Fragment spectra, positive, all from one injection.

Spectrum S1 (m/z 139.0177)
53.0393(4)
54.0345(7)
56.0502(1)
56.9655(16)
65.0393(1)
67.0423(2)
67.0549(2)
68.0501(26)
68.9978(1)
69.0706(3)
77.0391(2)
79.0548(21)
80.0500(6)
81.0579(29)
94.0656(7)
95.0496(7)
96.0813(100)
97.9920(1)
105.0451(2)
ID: No confident formula. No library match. Retention 5.5 min.

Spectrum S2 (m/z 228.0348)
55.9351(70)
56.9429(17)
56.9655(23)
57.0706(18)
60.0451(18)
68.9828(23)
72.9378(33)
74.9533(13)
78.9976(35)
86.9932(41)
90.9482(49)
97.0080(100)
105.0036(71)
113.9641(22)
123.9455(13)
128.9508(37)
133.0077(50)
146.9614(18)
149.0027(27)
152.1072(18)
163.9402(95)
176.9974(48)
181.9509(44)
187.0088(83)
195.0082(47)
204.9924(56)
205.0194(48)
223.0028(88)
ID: Small ions: 60.0451 C2H6NO+. No confident formula. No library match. Retention 5.5 min.

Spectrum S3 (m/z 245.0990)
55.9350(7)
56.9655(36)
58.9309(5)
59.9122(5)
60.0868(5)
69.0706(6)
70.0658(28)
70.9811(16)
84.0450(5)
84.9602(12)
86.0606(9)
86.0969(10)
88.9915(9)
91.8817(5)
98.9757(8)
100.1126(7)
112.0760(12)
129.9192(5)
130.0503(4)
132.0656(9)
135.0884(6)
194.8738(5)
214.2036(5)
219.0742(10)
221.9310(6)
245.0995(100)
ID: Small ions: 69.0706 C5H9+. No confident formula. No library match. Retention 5.6 min.

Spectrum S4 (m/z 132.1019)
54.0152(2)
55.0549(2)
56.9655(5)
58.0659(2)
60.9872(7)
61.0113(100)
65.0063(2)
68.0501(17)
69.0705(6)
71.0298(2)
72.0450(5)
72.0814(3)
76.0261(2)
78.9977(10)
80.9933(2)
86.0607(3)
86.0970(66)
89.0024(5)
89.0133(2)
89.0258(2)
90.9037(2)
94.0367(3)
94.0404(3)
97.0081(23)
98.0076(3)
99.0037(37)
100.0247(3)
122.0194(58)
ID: Likely formula C6H13NO2 ([M+H]+, ion C6H14NO2+). Some main peaks are unassigned, so the spectrum may be mixed. Retention 5.6 min.

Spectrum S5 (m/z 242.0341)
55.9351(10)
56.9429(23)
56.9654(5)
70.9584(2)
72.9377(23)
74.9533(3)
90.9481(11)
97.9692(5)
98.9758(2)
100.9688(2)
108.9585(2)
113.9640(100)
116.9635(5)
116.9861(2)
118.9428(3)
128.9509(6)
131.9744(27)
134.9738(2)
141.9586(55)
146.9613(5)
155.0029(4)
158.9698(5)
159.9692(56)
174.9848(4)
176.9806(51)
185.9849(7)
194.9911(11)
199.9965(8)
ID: Likely inorganic or metal-containing ion. Confidence 0.80. Retention 5.6 min.

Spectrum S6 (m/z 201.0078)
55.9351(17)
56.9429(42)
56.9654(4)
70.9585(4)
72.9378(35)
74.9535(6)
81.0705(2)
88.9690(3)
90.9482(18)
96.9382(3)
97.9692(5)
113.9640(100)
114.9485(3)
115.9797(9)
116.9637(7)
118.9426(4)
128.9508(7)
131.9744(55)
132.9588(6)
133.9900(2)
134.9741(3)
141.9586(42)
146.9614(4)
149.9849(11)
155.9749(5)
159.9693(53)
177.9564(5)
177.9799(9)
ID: Likely inorganic or metal-containing ion. Confidence 0.80. Retention 5.6 min.

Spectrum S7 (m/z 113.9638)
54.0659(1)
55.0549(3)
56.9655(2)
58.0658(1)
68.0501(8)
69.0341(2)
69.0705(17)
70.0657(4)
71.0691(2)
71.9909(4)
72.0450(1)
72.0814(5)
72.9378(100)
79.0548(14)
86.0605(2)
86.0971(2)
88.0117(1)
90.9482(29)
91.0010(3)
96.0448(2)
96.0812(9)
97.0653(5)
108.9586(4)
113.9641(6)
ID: Reads as iron adduct ion (FeC2H4NO+). Confidence 0.97. Retention 5.6 min.

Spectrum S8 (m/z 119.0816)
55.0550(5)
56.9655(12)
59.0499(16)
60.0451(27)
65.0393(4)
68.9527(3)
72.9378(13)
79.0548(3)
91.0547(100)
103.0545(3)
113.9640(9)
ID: Ion formula probably C4H11N2O2+. Some main peaks are unassigned, so the spectrum may be mixed. Retention 5.6 min.

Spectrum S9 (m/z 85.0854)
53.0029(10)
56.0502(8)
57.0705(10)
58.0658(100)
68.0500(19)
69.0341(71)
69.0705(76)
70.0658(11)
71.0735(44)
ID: No confident formula. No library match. Retention 5.6 min.

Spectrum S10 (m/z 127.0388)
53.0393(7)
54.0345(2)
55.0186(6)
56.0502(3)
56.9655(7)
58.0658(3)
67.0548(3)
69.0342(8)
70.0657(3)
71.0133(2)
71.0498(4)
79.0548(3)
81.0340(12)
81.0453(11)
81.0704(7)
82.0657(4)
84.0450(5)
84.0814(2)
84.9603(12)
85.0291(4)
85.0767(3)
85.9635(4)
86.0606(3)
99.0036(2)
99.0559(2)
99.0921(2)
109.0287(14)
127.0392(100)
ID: Losses from the precursor: H2O to 109.0287, C2H2O to 85.0291, CH2O2 to 81.0340, C2H2O3 to 53.0393. Small ions: 109.0287 C6H5O2+, 85.0291 C4H5O2+, 81.0453 C4H5N2+, 81.0340 C5H5O+, 79.0548 C6H7+, 71.0498 C4H7O+, 71.0133 C3H3O2+, 69.0342 C4H5O+, 67.0548 C5H7+, 55.0186 C3H3O+, 54.0345 C3H4N+, 53.0393 C4H5+. No confident formula. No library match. Retention 5.7 min.

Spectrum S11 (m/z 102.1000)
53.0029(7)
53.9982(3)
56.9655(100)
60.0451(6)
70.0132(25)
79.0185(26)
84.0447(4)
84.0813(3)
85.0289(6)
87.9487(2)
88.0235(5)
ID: No confident formula. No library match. Retention 5.8 min.

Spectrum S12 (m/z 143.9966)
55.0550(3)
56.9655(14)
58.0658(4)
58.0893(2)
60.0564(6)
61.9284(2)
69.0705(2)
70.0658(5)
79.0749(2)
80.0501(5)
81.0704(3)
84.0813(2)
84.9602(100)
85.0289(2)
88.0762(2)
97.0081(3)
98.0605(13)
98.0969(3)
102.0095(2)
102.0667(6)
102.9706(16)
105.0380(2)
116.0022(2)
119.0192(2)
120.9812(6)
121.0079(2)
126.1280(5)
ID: Likely inorganic or metal-containing ion. Confidence 0.80. Retention 5.8 min.

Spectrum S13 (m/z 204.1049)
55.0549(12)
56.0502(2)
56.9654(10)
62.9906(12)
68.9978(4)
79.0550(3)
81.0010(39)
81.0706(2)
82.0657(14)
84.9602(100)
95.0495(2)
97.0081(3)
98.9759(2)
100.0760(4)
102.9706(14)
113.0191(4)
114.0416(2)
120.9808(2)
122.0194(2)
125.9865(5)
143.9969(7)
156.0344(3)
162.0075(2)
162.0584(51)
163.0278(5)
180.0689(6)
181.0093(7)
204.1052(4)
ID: Losses from the precursor: C3H6 to 162.0584. Small ions: 82.0657 C5H8N+, 55.0549 C4H7+. No confident formula. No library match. Retention 5.8 min.

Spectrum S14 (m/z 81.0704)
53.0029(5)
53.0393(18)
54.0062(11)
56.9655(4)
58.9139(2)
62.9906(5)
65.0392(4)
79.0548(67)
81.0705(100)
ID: Losses from the precursor: C2H4 to 53.0393. Small ions: 79.0548 C6H7+, 65.0392 C5H5+, 53.0393 C4H5+. No confident formula. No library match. Retention 5.8 min.

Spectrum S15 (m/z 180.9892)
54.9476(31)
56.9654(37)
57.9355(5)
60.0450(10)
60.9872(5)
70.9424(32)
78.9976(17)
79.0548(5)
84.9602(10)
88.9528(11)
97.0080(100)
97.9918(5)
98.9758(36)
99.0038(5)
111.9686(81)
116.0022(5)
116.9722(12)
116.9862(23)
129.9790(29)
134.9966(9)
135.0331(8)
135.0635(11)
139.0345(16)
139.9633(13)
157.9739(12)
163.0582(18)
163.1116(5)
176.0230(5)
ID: No confident formula. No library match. Retention 5.9 min.

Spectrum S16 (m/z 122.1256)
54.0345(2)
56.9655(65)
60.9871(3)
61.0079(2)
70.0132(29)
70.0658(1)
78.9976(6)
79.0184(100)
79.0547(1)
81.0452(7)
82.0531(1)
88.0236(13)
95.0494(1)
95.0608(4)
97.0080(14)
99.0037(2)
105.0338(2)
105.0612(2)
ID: No confident formula. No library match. Retention 5.9 min.

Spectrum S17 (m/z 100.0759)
55.0185(3)
55.0549(29) <C4H7+>
56.0138(2)
56.0502(5) <C3H6N+>
56.9655(7)
57.0454(32)
57.0705(4)
58.0294(4) <C2H4NO+>
58.0406(2)
58.0658(8) <C3H8N+>
59.0498(100) <C3H7O+>
69.0341(1)
71.0735(2)
72.0450(4)
72.0814(9) <C4H10N+>
80.0498(1)
82.0293(2)
82.0656(5) <C5H8N+>
83.0245(65)
83.0496(1)
83.0860(29)
100.0761(60) <C5H10NO+ (precursor)>
ID: Ion formula probably C5H10NO+. Confidence 0.60. Retention 5.9 min.

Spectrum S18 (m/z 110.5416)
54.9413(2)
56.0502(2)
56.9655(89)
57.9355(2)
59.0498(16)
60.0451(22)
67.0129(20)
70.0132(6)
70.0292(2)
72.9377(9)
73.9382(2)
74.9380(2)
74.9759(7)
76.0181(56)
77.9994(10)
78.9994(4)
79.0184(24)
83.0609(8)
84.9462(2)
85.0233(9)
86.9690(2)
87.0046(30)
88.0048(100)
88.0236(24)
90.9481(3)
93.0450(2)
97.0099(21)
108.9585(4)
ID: No confident formula. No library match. Retention 5.9 min.

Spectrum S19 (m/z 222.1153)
54.9476(4)
55.0549(25) <C4H7+>
56.9655(7)
62.9905(26) <CH3OS+>
70.9424(3)
81.0011(67) <CH5O2S+>
81.0705(3)
82.0657(16) <C5H8N+>
84.9602(9)
97.1365(2)
100.0761(9) <C5H10NO+>
111.9686(6)
129.9792(3)
134.0424(3)
134.0599(3)
135.0329(2)
157.9741(3)
162.0583(100) <C6H12NO2S+>
163.0387(3)
174.9848(3)
180.0691(14) <C6H14NO3S+>
180.9016(4)
198.9567(2)
218.9798(4)
222.1128(3)
ID: Ion formula probably C9H20NO3S+. Confidence 0.51. Retention 5.9 min.

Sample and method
Organism or sample type: Arabidopsis thaliana
Acquired on: Q Exactive
Genotype: sulfotransferase 2a mutant
Extract: methanol-water (1:1)
Material: leaves
Method: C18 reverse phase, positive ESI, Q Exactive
Setting: far-red enriched light
Treatment: wounding
Time: 1 h after wounding
Title: Athaliana WT mutant 0-6h positive mode
